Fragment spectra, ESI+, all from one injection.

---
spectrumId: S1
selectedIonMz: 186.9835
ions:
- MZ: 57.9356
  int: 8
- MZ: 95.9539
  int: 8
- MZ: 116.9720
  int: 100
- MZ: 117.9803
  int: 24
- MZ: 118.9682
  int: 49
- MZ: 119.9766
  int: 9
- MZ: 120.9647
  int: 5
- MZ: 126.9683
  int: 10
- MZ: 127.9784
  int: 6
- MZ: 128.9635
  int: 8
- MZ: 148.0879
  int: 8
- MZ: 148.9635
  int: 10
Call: Likely inorganic or metal-containing ion. RT = 9.9 min

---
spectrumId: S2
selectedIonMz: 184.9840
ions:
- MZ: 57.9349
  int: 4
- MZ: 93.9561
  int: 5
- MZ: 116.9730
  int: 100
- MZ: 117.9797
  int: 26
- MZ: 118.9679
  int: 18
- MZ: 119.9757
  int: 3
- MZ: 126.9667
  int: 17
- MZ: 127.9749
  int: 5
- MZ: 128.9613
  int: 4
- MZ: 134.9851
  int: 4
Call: Likely inorganic or metal-containing ion. RT = 11.2 min

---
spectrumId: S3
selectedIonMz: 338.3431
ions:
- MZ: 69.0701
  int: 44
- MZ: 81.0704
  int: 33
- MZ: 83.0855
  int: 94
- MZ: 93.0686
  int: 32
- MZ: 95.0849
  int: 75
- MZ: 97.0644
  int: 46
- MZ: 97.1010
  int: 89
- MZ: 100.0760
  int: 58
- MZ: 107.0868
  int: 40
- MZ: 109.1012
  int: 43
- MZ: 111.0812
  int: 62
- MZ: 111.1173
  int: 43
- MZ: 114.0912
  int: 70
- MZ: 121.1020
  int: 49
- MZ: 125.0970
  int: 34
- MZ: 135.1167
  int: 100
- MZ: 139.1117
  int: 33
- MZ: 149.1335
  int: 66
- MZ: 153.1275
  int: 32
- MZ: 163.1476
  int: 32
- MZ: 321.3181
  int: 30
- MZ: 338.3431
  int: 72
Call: Likely formula C22H43NO ([M+H]+, ion C22H44NO+). RT = 9.3 min.
Peak assignments: 69.0701 = C5H9+; 81.0704 = C6H9+; 83.0855 = C6H11+; 97.0644 = C6H9O+; 97.1010 = C7H13+; 100.0760 = C5H10NO+; 107.0868 = C8H11+; 109.1012 = C8H13+; 111.0812 = C7H11O+; 111.1173 = C8H15+; 114.0912 = C6H12NO+; 121.1020 = C9H13+; 125.0970 = C8H13O+; 135.1167 = C10H15+; 139.1117 = C9H15O+; 149.1335 = C11H17+; 153.1275 = C10H17O+; 321.3181 = C22H41O+ loss of NH3; 338.3431 = C22H44NO+ (precursor)

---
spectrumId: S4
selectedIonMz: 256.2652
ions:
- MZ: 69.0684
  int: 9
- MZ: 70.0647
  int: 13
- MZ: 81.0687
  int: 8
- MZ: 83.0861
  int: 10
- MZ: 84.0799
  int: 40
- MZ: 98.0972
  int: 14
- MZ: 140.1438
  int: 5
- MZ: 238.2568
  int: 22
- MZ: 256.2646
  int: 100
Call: Ion formula probably C16H34NO+. A better scan would help confirm this. RT = 8.8 min

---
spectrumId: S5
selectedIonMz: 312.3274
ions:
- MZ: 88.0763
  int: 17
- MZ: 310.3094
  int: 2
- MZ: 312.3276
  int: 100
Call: Likely formula C20H41NO ([M+H]+, ion C20H42NO+). RT = 8.9 min.
Peak assignments: 88.0763 = C4H10NO+; 312.3276 = C20H42NO+ (precursor)
Possible structures for C20H41NO [M+H]+ (probability): 4-hexadecylmorpholine, CCCCCCCCCCCCCCCCN1CCOCC1, p=20%; none of these, p=80%

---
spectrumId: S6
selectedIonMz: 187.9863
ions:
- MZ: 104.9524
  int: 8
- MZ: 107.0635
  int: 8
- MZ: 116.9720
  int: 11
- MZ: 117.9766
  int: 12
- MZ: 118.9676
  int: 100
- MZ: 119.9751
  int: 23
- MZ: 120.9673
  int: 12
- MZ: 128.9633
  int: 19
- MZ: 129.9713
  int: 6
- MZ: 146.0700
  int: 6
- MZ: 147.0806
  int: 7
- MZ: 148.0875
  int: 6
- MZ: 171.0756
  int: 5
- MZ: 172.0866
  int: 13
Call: Likely inorganic or metal-containing ion. RT = 10.6 min

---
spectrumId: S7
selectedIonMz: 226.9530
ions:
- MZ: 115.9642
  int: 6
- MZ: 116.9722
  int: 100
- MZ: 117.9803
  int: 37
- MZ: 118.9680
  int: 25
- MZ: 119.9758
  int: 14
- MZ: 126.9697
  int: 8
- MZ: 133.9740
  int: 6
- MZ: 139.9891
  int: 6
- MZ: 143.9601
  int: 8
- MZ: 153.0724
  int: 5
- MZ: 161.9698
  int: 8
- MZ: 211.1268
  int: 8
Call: Likely inorganic or metal-containing ion. RT = 10.9 min

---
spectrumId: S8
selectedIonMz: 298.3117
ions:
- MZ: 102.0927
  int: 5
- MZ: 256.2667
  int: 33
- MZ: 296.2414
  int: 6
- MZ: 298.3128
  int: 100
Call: Likely formula C19H39NO ([M+H]+, ion C19H40NO+). RT = 8.8 min

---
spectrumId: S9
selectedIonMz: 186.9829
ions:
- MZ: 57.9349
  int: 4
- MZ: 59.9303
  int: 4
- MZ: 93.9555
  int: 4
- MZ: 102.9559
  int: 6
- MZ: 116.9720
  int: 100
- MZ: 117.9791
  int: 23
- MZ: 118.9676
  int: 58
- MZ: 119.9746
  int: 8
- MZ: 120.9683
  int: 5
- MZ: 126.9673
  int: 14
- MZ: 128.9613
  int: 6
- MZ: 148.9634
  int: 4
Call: Likely inorganic or metal-containing ion. RT = 10.7 min

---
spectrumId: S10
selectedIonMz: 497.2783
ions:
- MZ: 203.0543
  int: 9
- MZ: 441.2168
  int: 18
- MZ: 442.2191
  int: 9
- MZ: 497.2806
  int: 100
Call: Ion formula probably C28H43NaO4P+. Another ion of the same compound would help confirm this. RT = 8.0 min

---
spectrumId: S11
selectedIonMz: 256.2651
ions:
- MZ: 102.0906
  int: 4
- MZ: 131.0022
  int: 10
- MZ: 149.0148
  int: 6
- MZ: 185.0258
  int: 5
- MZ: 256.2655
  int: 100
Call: Composition C16H34NO+; not identified further. A better scan would help confirm this. RT = 7.8 min

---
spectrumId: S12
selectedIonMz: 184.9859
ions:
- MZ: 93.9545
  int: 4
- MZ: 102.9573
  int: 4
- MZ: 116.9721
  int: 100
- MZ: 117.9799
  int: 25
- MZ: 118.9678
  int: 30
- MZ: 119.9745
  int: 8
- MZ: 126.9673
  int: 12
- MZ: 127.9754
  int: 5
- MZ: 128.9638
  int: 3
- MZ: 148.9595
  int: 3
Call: Likely inorganic or metal-containing ion. RT = 10.7 min

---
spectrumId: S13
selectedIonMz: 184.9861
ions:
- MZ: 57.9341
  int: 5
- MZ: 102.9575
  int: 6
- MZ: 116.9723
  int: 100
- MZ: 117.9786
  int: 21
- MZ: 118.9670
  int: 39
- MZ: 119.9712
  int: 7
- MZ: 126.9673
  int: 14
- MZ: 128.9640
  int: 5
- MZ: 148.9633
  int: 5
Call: Likely inorganic or metal-containing ion. RT = 10.0 min

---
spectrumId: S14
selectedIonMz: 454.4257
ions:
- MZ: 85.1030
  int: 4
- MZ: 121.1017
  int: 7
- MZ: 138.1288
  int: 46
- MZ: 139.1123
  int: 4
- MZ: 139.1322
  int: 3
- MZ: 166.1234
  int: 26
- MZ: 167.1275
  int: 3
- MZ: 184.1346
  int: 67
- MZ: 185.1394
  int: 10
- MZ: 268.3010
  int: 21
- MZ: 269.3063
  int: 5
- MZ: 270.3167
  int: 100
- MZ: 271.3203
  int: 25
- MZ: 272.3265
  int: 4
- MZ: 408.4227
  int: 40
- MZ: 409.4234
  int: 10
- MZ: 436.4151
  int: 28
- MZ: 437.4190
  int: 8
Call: [M+H]+ of C28H55NO3; a weak lead is 10-(octadecylamino)-10-oxodecanoic acid, CCCCCCCCCCCCCCCCCCNC(=O)CCCCCCCCC(=O)O or something close to it. Likely class: Fatty Acyls. RT = 9.2 min.
Peak assignments: 121.1017 = C9H13+; 138.1288 = C9H16N+; 166.1234 = C10H16NO+; 184.1346 = C10H18NO2+; 268.3010 = C18H38N+; 270.3167 = C18H40N+; 408.4227 = C27H54NO+ loss of CH2O2; 436.4151 = C28H54NO2+ loss of H2O
Possible structures for C28H55NO3 [M+H]+ (probability): 10-(octadecylamino)-10-oxodecanoic acid, CCCCCCCCCCCCCCCCCCNC(=O)CCCCCCCCC(=O)O, p=69%; none of these, p=31%

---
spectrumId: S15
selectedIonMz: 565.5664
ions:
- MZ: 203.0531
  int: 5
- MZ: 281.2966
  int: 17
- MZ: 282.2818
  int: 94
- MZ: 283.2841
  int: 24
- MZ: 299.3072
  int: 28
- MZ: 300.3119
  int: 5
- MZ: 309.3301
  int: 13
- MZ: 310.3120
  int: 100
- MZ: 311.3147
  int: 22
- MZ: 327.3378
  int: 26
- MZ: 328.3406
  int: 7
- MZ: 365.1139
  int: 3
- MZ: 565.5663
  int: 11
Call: [M+H]+ of C36H72N2O2; probably N-[2-(hexadecanoylamino)ethyl]octadecanamide, CCCCCCCCCCCCCCCCCC(=O)NCCNC(=O)CCCCCCCCCCCCCCC or a near isomer. Likely class: Fatty Acyls. RT = 9.8 min.
Peak assignments: 281.2966 = C18H37N2+; 282.2818 = C18H36NO+; 299.3072 = C18H39N2O+; 310.3120 = C20H40NO+; 327.3378 = C20H43N2O+; 565.5663 = C36H73N2O2+ (precursor)
Possible structures for C36H72N2O2 [M+H]+ (probability): N-[2-(hexadecanoylamino)ethyl]octadecanamide, CCCCCCCCCCCCCCCCCC(=O)NCCNC(=O)CCCCCCCCCCCCCCC, p=73%; none of these, p=27%

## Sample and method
Source given for the study: food metagenome
Acquired on: maXis
Time: day 3 of fermentation
Method: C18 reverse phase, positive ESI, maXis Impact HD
Extract: methanol
Material: supernatant from fermenting juice
Latitude and longitude as deposited: 33.07 N, 116.59 W
Strain: apple variety Ribston Pippen
Project: GFOP - Food - Plate1-26;28
Keywords: Food, Global FoodOmics, GFOP, Beverage
